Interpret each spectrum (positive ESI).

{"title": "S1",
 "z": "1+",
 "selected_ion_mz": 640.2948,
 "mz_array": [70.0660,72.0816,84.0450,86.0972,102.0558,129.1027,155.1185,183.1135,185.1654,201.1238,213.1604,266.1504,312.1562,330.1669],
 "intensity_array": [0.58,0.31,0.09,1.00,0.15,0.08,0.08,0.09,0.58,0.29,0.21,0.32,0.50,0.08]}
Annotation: Likely formula C25H46N5O12P ([M+H]+, ion C25H47N5O12P+). Retention 4.5 min.
Peak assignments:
  330.1669 = C14H24N3O6+
  312.1562 = C14H22N3O5+
  266.1504 = C13H20N3O3+
  213.1604 = C11H21N2O2+
  201.1238 = C9H17N2O3+
  185.1654 = C10H21N2O+
  183.1135 = C9H15N2O2+
  155.1185 = C8H15N2O+
  129.1027 = C6H13N2O+
  102.0558 = C4H8NO2+
  86.0972 = C5H12N+
  84.0450 = C4H6NO+
  72.0816 = C4H10N+
  70.0660 = C4H8N+

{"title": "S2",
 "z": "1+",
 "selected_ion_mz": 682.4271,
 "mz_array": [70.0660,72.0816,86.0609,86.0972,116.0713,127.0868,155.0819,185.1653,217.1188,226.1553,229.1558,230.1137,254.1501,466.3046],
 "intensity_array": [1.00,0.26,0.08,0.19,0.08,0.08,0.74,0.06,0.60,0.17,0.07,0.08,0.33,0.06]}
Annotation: Low-mass fragments fit 155.0819 C7H11N2O2+, 127.0868 C6H11N2O+, 116.0713 C5H10NO2+, 86.0972 C5H12N+, 86.0609 C4H8NO+, 72.0816 C4H10N+, 70.0660 C4H8N+. Often a marker: 86.0972 (leucine or isoleucine immonium), 70.0660 (proline immonium); isomers are possible. Retention 4.6 min.

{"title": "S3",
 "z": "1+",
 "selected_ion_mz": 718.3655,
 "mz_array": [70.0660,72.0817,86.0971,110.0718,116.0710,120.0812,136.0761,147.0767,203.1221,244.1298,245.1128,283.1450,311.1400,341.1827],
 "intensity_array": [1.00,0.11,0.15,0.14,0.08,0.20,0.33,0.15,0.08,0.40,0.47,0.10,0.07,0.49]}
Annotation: Low-mass fragments fit 147.0767 C5H11N2O3+, 136.0761 C8H10NO+, 120.0812 C8H10N+, 116.0710 C5H10NO2+, 110.0718 C5H8N3+, 86.0971 C5H12N+, 70.0660 C4H8N+. Often a marker: 136.0761 (tyrosine immonium), 120.0812 (phenylalanine immonium), 86.0971 (leucine or isoleucine immonium); isomers are possible. Retention 4.6 min.

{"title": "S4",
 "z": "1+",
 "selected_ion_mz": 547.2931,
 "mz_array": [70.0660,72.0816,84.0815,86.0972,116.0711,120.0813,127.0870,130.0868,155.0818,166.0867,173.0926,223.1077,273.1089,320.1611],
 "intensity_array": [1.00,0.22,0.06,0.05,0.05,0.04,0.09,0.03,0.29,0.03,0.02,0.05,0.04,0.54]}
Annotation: Ranked ion formulas (unconfirmed): C31H39N4O5+ (96% of fragment height). Low-mass fragments fit 155.0818 C7H11N2O2+, 127.0870 C6H11N2O+, 116.0711 C5H10NO2+, 86.0972 C5H12N+, 84.0815 C5H10N+, 72.0816 C4H10N+, 70.0660 C4H8N+. Often a marker: 70.0660 (proline immonium); isomers are possible. Retention 4.7 min.

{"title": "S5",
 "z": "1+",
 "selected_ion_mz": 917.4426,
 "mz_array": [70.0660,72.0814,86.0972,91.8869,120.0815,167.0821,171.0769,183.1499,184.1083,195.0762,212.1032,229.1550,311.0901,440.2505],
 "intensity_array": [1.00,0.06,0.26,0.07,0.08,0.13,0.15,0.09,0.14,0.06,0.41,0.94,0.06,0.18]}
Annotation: Low-mass fragments fit 171.0769 C7H11N2O3+, 167.0821 C8H11N2O2+, 120.0815 C8H10N+, 86.0972 C5H12N+, 72.0814 C4H10N+, 70.0660 C4H8N+. Often a marker: 86.0972 (leucine or isoleucine immonium), 70.0660 (proline immonium); isomers are possible. Retention 4.8 min.

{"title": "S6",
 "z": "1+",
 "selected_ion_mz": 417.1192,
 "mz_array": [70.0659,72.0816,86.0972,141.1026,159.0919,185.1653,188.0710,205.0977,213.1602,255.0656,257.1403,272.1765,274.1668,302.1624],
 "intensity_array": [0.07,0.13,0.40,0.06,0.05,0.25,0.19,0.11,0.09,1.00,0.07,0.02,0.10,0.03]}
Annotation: Losses from the precursor: C6H10O5 to 255.0656. Low-mass fragments fit 159.0919 C10H11N2+, 141.1026 C7H13N2O+, 86.0972 C5H12N+, 72.0816 C4H10N+, 70.0659 C4H8N+. Often a marker: 86.0972 (leucine or isoleucine immonium); isomers are possible. Retention 4.9 min.

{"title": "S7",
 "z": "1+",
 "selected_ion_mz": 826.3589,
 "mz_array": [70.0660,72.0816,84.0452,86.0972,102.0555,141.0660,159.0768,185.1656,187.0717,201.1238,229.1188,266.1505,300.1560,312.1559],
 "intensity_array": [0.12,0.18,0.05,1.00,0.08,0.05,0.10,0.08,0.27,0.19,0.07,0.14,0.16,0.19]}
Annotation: Low-mass fragments fit 159.0768 C6H11N2O3+, 141.0660 C6H9N2O2+, 102.0555 C4H8NO2+, 86.0972 C5H12N+, 72.0816 C4H10N+, 70.0660 C4H8N+. Often a marker: 86.0972 (leucine or isoleucine immonium); isomers are possible. Retention 5.2 min.

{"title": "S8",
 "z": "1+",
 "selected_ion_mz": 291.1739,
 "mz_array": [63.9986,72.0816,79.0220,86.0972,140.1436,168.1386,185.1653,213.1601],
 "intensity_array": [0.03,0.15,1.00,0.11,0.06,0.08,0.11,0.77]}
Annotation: Ranked ion formulas (unconfirmed): C13H27N2O3S+ (97% of fragment height). If right, neutral C13H26N2O3S, [M+H]+. Under C13H27N2O3S+: assigned ions: 213.1601 C11H21N2O2+, 185.1653 C10H21N2O+, 168.1386 C10H18NO+, 140.1436 C9H18N+, 86.0972 C5H12N+, 79.0220 C2H7OS+, 72.0816 C4H10N+. Retention 5.2 min.

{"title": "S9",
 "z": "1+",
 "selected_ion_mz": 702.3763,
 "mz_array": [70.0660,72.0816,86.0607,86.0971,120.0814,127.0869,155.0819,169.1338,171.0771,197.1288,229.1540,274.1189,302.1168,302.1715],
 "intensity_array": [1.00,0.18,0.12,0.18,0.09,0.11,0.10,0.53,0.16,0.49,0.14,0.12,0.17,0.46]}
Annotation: Ranked ion formulas (unconfirmed): C40H52N3O8+ (95% of fragment height). Low-mass fragments fit 171.0771 C7H11N2O3+, 155.0819 C7H11N2O2+, 127.0869 C6H11N2O+, 120.0814 C8H10N+, 86.0971 C5H12N+, 86.0607 C4H8NO+, 72.0816 C4H10N+, 70.0660 C4H8N+. Often a marker: 86.0971 (leucine or isoleucine immonium), 70.0660 (proline immonium); isomers are possible. Retention 5.3 min.

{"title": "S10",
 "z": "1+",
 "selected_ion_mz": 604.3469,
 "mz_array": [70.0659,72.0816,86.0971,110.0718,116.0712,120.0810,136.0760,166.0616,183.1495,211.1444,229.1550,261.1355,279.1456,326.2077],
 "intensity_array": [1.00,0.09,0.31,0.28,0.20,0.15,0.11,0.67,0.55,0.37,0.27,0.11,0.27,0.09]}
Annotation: Likely formula C29H45N7O7 ([M+H]+, ion C29H46N7O7+). Class: Polypeptides. A better scan would help confirm this. Retention 5.5 min.
Peak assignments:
  326.2077 = C16H28N3O4+
  261.1355 = C13H17N4O2+
  229.1550 = C11H21N2O3+
  211.1444 = C11H19N2O2+
  183.1495 = C10H19N2O+
  166.0616 = C7H8N3O2+
  136.0760 = C8H10NO+
  120.0810 = C8H10N+
  116.0712 = C5H10NO2+
  110.0718 = C5H8N3+
  86.0971 = C5H12N+
  72.0816 = C4H10N+
  70.0659 = C4H8N+

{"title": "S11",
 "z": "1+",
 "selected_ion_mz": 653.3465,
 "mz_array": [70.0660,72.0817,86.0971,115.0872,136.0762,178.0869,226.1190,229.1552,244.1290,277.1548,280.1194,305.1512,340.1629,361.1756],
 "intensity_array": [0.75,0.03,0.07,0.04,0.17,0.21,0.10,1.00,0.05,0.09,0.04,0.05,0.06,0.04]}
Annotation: Low-mass fragments fit 136.0762 C8H10NO+, 86.0971 C5H12N+, 70.0660 C4H8N+. Often a marker: 136.0762 (tyrosine immonium), 70.0660 (proline immonium); isomers are possible. Retention 5.6 min.

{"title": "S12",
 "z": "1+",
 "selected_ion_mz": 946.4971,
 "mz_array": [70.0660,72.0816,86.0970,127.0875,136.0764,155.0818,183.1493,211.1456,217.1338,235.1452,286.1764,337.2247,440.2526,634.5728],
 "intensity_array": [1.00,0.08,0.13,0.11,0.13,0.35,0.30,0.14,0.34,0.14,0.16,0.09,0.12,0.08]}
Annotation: Low-mass fragments fit 155.0818 C7H11N2O2+, 136.0764 C8H10NO+, 127.0875 C6H11N2O+, 86.0970 C5H12N+, 72.0816 C4H10N+, 70.0660 C4H8N+. Often a marker: 70.0660 (proline immonium); isomers are possible. Retention 6.0 min.

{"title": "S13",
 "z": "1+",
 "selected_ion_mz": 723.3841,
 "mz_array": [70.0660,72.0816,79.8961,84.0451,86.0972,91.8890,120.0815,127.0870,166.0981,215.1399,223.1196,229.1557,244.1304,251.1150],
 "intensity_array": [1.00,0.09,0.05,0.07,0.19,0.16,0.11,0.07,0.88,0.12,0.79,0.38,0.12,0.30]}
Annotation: Low-mass fragments fit 166.0981 C8H12N3O+, 127.0870 C6H11N2O+, 120.0815 C8H10N+, 86.0972 C5H12N+, 84.0451 C4H6NO+, 72.0816 C4H10N+. Often a marker: 86.0972 (leucine or isoleucine immonium); isomers are possible. Retention 6.2 min.

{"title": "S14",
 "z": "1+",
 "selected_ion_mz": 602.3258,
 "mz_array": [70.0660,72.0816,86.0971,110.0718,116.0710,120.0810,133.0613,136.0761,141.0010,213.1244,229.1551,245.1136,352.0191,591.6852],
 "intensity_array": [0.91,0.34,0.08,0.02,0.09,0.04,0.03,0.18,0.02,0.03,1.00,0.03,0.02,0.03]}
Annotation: Low-mass fragments fit 136.0761 C8H10NO+, 116.0710 C5H10NO2+, 86.0971 C5H12N+, 72.0816 C4H10N+, 70.0660 C4H8N+. Often a marker: 136.0761 (tyrosine immonium), 70.0660 (proline immonium); isomers are possible. Retention 6.4 min.

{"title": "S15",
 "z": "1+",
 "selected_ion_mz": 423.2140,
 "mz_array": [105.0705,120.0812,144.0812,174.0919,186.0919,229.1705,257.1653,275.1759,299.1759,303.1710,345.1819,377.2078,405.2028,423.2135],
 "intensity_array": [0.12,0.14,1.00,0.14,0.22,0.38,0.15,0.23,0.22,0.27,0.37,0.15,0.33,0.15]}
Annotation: Likely formula C21H30N2O7 ([M+H]+, ion C21H31N2O7+). Retention 6.5 min.
Peak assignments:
  423.2135 = precursor
  405.2028 = C21H29N2O6+ (loss of H2O)
  377.2078 = C20H29N2O5+ (loss of CH2O2)
  345.1819 = C19H25N2O4+ (loss of C2H6O3)
  303.1710 = C17H23N2O3+ (loss of C4H8O4)
  299.1759 = C18H23N2O2+ (loss of C3H8O5)
  275.1759 = C16H23N2O2+ (loss of C5H8O5)
  257.1653 = C16H21N2O+ (loss of C5H10O6)
  229.1705 = C15H21N2+ (loss of C6H10O7)
  186.0919 = C12H12NO+
  174.0919 = C11H12NO+
  144.0812 = C10H10N+
  120.0812 = C8H10N+
  105.0705 = C8H9+

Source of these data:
Sample origin: Bacteroides thetaiotaomicron
Acquired on: Q Exactive
Preparation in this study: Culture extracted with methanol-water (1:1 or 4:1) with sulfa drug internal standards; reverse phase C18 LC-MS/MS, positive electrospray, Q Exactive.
Strain: VPI-5482
Extract: methanol-water 1:1
Method: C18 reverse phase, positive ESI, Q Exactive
Treatment: chemical mixture added
Time: 24 h
Dataset: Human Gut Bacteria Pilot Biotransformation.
